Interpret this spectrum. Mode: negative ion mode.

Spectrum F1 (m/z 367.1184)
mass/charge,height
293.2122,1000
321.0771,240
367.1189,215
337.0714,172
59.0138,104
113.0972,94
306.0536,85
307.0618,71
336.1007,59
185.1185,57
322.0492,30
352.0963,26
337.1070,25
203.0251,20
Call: Best ion formula, uncertain: C21H19O6-. Much of the strong signal is not assigned to this ion. Collision energy 27.5.

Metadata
Species named by the depositors: Oryza sativa
Instrument: Q Exactive
Title: Reference metabolome of Oryza sativa, several tissues, redundant spectra removed
